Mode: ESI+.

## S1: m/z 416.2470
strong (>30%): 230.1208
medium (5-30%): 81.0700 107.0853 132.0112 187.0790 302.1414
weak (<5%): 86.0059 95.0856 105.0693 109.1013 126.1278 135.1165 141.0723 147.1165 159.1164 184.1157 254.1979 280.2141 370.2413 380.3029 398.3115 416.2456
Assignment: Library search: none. Formula candidates: C21H38NO5S+, score 0.77. The first would be C21H37NO5S as [M+H]+. If C21H38NO5S+: peaks explained: 302.1414 C14H24NO4S+, 230.1208 C11H20NO2S+, 187.0790 C9H15O2S+, 184.1157 C10H18NS+, 132.0112 C4H6NO2S+, 107.0853 C8H11+, 95.0856 C7H11+, 81.0700 C6H9+. It comes off at 272 s.

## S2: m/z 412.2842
strong (>30%): 76.0395 [C2H6NO2+] 158.0809 [C7H12NO3+] 209.1318 [C16H17+] 319.2422 [C24H31+ (loss of C2H7NO3)] 337.2520 [C24H33O+ (loss of C2H5NO2)]
medium (5-30%): 85.0647 [C5H9O+] 93.0697 [C7H9+] 107.0854 [C8H11+] 119.0854 [C9H11+] 133.1013 [C10H13+] 159.1167 [C12H15+] 173.1317 [C13H17+] 185.1327 [C14H17+] 199.1485 [C15H19+] 211.1474 [C16H19+] 213.1637 [C16H21+ (loss of C10H17NO3)] 223.1482 [C17H19+ (loss of C9H19NO3)] 225.1620 227.1428 [C16H19O+ (loss of C10H19NO2)] 227.1794 [C17H23+ (loss of C9H15NO3)] 241.1953 [C18H25+ (loss of C8H13NO3)] 295.2084
Assignment: Ion C26H38NO3+, likely [M+H-2H2O]+ of C26H41NO5; structure open. Class: Steroids and steroid derivatives. Confidence 0.88. It comes off at 271 s.

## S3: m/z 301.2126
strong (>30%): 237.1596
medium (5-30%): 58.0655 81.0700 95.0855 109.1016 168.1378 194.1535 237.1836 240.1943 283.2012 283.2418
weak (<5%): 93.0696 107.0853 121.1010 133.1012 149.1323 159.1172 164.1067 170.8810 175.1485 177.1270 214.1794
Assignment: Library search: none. Formula candidates: C15H29N2O4+, score 0.86. The first would be C15H28N2O4 as [M+H]+. If C15H29N2O4+: fragment formulas: 283.2012 C15H27N2O3+, 237.1596 C13H21N2O2+, 194.1535 C12H20NO+, 168.1378 C10H18NO+, 159.1172 C12H15+, 149.1323 C11H17+, 121.1010 C9H13+, 109.1016 C8H13+, 107.0853 C8H11+, 95.0855 C7H11+, 93.0696 C7H9+, 81.0700 C6H9+, 58.0655 C3H8N+. Losses from the precursor: H2O to 283.2012. It comes off at 268 s.

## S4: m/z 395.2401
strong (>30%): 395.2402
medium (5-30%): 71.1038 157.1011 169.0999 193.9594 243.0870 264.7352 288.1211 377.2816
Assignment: Tentative composition C20H36NaO6+. This ion alone may not settle the call. It comes off at 253 s.

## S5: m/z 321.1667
strong (>30%): 69.0702 [C5H9+] 275.2000 303.1566 [C16H24NaO4+ (loss of H2O)] 321.1675 [C16H26NaO5+ (precursor)]
medium (5-30%): 67.0546 [C5H7+] 81.0701 [C6H9+] 91.0541 [C7H7+] 93.0698 [C7H9+] 95.0490 [C6H7O+] 99.0805 [C6H11O+] 105.0698 [C8H9+] 107.0855 [C8H11+] 119.0853 [C9H11+] 121.1012 [C9H13+] 123.0803 [C8H11O+ (loss of C8H15NaO4)] 133.1009 [C10H13+ (loss of C6H13NaO5)] 135.1165 [C10H15+ (loss of C6H11NaO5)] 137.0963 [C9H13O+ (loss of C7H13NaO4)] 147.1168 [C11H15+ (loss of C5H11NaO5)] 163.1111 [C11H15O+ (loss of C5H11NaO4)] 173.1323 [C13H17+ (loss of C3H9NaO5)] 177.1271 [C12H17O+ (loss of C4H9NaO4)]
Assignment: Tentative composition C16H26NaO5+. This ion alone may not settle the call. Confidence 0.68. It comes off at 274 s.

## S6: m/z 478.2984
strong (>30%): 380.3307 [C27H42N+ (loss of H2O4S)] 398.3413 [C27H44NO+ (loss of SO3)] 478.2980 [C27H44NO4S+ (precursor)]
weak (<5%): 98.0963 381.3318
Assignment: Tentative composition C27H44NO4S+. Confidence 0.74. It comes off at 253 s.

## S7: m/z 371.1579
strong (>30%): 339.1315 [C17H20N2NaO4+ (loss of CH4O)]
medium (5-30%): 59.9914 67.0182 [C4H3O+] 85.9382 91.0457 221.1331 [C17H17+ (loss of CH7N2NaO5)] 244.0160 252.1296 262.0960 371.1612 [C18H24N2NaO5+ (precursor)]
weak (<5%): 54.9436
Assignment: Ion C18H24N2NaO5+, likely [M+Na]+ of C18H24N2O5; structure open. This ion alone may not settle the call. Confidence 0.83. It comes off at 250 s.

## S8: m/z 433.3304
strong (>30%): 62.9991 74.9547 79.9461 107.0860 [C8H11+] 121.1006 [C9H13+] 133.1005 [C10H13+] 173.8402 204.2437 224.8759 271.2058 [C19H27O+ (loss of C8H18O3)]
Assignment: Ion C27H45O4+, likely [M+H]+ of C27H44O4; structure open. Confidence 0.86. It comes off at 252 s.
Ranked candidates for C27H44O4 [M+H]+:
- 41% Gitogenin, CC1CCC2(OC1)OC1CC3C4CCC5CC(O)C(O)CC5(C)C4CCC3(C)C1C2C
- 5% 5beta-spirostan-1beta,3alpha-diol, CC1CCC2(OC1)OC1CC3C4CCC5CC(O)CC(O)C5(C)C4CCC3(C)C1C2C
- 4% Digalogenin, CC1CCC2(OC1)OC1C(O)C3C4CCC5CC(O)CCC5(C)C4CCC3(C)C1C2C
- 3% CC1CCC2(OC1)OC1CC3C4CCC5CC(O)CCC5(C)C4C(O)CC3(C)C1C2C
- 3% CC1CCC2(OC1)OC1CC3C4CCC5(O)CC(O)CCC5(C)C4CCC3(C)C1C2C
- 44% not listed

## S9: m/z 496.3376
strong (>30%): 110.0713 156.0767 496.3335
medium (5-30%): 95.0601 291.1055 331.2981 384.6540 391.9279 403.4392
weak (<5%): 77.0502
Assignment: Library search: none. Formula candidates: C26H46N3O6+, score 0.45. Small ions: 156.0767 C6H10N3O2+, 110.0713 C5H8N3+, 95.0601 C5H7N2+. Often a marker: 110.0713 (histidine immonium); isomers are possible. It comes off at 261 s.

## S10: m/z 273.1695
strong (>30%): 97.1012 [C7H13+ (loss of C7H12O5)] 107.0854 [C8H11+ (loss of C6H14O5)] 125.0960 [C8H13O+ (loss of C6H12O4)] 189.1120 [C9H17O4+ (loss of C5H8O)] 217.1436 [C11H21O4+ (loss of C3H4O)] 273.1688 [C14H25O5+ (precursor)]
medium (5-30%): 55.0546 [C4H7+] 57.0339 [C3H5O+] 67.0545 [C5H7+] 69.0337 [C4H5O+] 79.0544 [C6H7+ (loss of C8H18O5)] 81.0701 [C6H9+ (loss of C8H16O5)] 83.0857 [C6H11+ (loss of C8H14O5)] 93.0698 [C7H9+ (loss of C7H16O5)] 109.1013 [C8H13+ (loss of C6H12O5)] 135.0805 [C9H11O+ (loss of C5H14O4)] 148.0753 153.0908 [C9H13O2+ (loss of C5H12O3)] 161.1323 [C12H17+ (loss of C2H8O5)] 171.1019 [C9H15O3+ (loss of C5H10O2)] 171.1376 [C10H19O2+ (loss of C4H6O3)] 255.2121
Assignment: Ion C14H25O5+, likely [M+H]+ of C14H24O5; structure open. Confidence 0.82. It comes off at 255 s.

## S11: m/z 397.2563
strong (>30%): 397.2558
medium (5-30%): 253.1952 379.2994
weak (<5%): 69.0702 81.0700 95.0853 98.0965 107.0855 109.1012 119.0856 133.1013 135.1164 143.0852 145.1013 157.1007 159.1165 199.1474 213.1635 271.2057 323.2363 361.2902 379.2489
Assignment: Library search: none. No formula scored well. Small ions: 159.1165 C12H15+, 157.1007 C12H13+, 145.1013 C11H13+, 143.0852 C11H11+, 135.1164 C10H15+, 133.1013 C10H13+, 119.0856 C9H11+, 109.1012 C8H13+, 107.0855 C8H11+, 98.0965 C6H12N+, 95.0853 C7H11+, 81.0700 C6H9+, 69.0702 C5H9+. It comes off at 276 s.

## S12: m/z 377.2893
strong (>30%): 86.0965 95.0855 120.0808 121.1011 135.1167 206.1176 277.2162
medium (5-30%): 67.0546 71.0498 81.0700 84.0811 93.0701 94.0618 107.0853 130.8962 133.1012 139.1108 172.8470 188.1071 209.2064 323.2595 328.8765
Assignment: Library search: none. No formula scored well. Small ions: 135.1167 C10H15+, 133.1012 C10H13+, 121.1011 C9H13+, 120.0808 C8H10N+, 107.0853 C8H11+, 95.0855 C7H11+, 93.0701 C7H9+, 86.0965 C5H12N+, 84.0811 C5H10N+, 81.0700 C6H9+, 67.0546 C5H7+. Often a marker: 120.0808 (phenylalanine immonium), 86.0965 (leucine or isoleucine immonium), 84.0811 (lysine or pipecolate immonium); isomers are possible. It comes off at 260 s.

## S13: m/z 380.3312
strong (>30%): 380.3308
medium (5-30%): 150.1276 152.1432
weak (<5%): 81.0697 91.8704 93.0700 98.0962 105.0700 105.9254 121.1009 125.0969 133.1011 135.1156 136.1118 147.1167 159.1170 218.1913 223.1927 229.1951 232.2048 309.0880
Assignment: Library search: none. Formula candidates: C27H42N+, score 0.81. If C27H42N+: peaks explained: 229.1951 C17H25+, 159.1170 C12H15+, 152.1432 C10H18N+, 150.1276 C10H16N+, 147.1167 C11H15+, 136.1118 C9H14N+, 133.1011 C10H13+, 121.1009 C9H13+, 105.0700 C8H9+, 98.0962 C6H12N+. It comes off at 275 s.

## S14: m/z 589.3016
strong (>30%): 346.1916 [C22H24N3O+] 348.2056 464.2174 [C26H30N3O5+ (loss of C7H11NO)] 465.2268 [C28H33O6+ (loss of C5H8N4)]
medium (5-30%): 217.0511 299.1379 [C17H19N2O3+] 301.1529 333.1833 [C21H23N3O+•] 392.1973 [C23H26N3O3+ (loss of C10H15NO3)] 405.2044 406.2126 [C24H28N3O3+ (loss of C9H13NO3)] 421.2367 [C27H33O4+ (loss of C6H8N4O2)] 589.2997 [C33H41N4O6+ (precursor)]
weak (<5%): 52.9974 75.9042
Assignment: Ion C33H41N4O6+, likely [M+H]+ of C33H40N4O6; structure open. Class: Tetrapyrroles and derivatives. Confidence 0.83. It comes off at 262 s.
Ranked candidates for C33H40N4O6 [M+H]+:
- 10% CC=C1C(=CC2=NC(=Cc3[nH]c(CC4NC(=O)C(CC)=C4C)c(C)c3CCC(=O)O)C(CCC(=O)O)=C2C)NC(=O)C1C (in silico)
- 90% not listed

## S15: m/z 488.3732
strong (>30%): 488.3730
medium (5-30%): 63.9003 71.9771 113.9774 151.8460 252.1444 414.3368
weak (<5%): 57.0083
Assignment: Tentative composition C30H50NO4+. It comes off at 263 s.

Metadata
Source given for the study: environmental samples
Acquired on: Q Exactive
Study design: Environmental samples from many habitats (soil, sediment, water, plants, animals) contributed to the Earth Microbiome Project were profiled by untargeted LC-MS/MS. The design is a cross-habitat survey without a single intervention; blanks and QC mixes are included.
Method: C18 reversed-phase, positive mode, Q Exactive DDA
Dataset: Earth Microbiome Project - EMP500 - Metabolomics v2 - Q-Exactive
